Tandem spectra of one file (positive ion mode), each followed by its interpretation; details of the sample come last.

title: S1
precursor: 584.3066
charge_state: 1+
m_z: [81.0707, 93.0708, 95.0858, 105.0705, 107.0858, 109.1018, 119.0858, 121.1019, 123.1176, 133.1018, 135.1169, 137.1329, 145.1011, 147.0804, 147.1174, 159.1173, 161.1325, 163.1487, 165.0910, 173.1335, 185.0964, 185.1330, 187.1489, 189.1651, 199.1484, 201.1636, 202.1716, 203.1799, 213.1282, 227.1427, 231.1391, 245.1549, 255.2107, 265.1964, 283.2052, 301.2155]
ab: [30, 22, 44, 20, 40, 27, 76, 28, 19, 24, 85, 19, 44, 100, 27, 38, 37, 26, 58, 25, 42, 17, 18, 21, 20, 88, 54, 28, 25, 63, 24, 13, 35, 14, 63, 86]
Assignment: Ion formula probably C29H46NO11+. This scan alone may not settle the call. Confidence 0.75. It comes off at 7.1 min.
Peak assignments: m/z 81.0707 C6H9+; m/z 93.0708 C7H9+; m/z 95.0858 C7H11+; m/z 105.0705 C8H9+; m/z 107.0858 C8H11+; m/z 109.1018 C8H13+; m/z 119.0858 C9H11+; m/z 121.1019 C9H13+; m/z 123.1176 C9H15+; m/z 133.1018 C10H13+; m/z 135.1169 C10H15+; m/z 137.1329 C10H17+; m/z 145.1011 C11H13+; m/z 147.0804 C10H11O+; m/z 147.1174 C11H15+; m/z 159.1173 C12H15+; m/z 161.1325 C12H17+; m/z 163.1487 C12H19+; m/z 165.0910 C10H13O2+; m/z 173.1335 C13H17+; m/z 185.0964 C13H13O+; m/z 185.1330 C14H17+; m/z 187.1489 C14H19+; m/z 199.1484 C15H19+; m/z 201.1636 C15H21+; m/z 202.1716 C15H22+•; m/z 203.1799 C15H23+; m/z 213.1282 C15H17O+; m/z 227.1427 C16H19O+; m/z 231.1391 C15H19O2+; m/z 255.2107 C19H27+; m/z 283.2052 C20H27O+; m/z 301.2155 C20H29O2+

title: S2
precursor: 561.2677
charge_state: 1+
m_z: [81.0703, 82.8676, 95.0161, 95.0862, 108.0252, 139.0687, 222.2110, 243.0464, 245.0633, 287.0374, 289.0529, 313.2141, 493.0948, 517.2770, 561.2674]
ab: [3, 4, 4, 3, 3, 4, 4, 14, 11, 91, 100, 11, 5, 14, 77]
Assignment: Ion formula probably C28H42NaO10+. Another ion of the same compound would help confirm this. Confidence 0.50. It comes off at 7.2 min.
Peak assignments: m/z 245.0633 C8H14NaO7+; m/z 287.0374 C9H12NaO9+; m/z 289.0529 C9H14NaO9+; m/z 313.2141 C19H30NaO2+; m/z 517.2770 C27H42NaO8+ (CO2 lost); m/z 561.2674 C28H42NaO10+ (precursor)

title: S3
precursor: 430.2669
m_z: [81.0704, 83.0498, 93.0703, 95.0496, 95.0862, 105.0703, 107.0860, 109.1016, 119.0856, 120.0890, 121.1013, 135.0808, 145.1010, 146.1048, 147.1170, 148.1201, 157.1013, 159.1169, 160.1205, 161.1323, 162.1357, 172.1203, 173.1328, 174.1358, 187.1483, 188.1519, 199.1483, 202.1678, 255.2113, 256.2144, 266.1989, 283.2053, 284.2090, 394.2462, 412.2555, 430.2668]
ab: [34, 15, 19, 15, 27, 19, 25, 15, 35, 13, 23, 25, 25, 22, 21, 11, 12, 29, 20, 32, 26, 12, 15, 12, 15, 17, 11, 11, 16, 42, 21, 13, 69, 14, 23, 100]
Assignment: The ion is C26H37O5+. What was isolated is the M+1 isotope of that ion. Confidence 0.94. It comes off at 7.3 min.

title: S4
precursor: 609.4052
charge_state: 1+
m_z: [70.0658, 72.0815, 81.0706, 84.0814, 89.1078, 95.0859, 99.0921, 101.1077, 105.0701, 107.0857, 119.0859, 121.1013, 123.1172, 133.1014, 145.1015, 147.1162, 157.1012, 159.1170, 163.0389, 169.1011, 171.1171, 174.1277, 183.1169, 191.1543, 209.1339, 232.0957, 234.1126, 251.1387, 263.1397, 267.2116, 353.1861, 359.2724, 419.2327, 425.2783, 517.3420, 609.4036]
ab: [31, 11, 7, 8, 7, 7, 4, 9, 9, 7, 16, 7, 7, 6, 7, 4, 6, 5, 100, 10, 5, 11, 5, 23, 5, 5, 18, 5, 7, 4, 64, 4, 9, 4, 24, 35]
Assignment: Low-mass fragments fit 174.1277 C12H16N+, 169.1011 C13H13+, 157.1012 C12H13+, 145.1015 C11H13+, 133.1014 C10H13+, 123.1172 C9H15+, 121.1013 C9H13+, 119.0859 C9H11+, 107.0857 C8H11+, 105.0701 C8H9+, 101.1077 C5H13N2+, 95.0859 C7H11+, 89.1078 C4H13N2+. It comes off at 7.5 min.

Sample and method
Organism: Capsicum annuum
Instrument: Orbitrap Fusion
Material: leaf
Setting: botanical garden, adult live plants
Data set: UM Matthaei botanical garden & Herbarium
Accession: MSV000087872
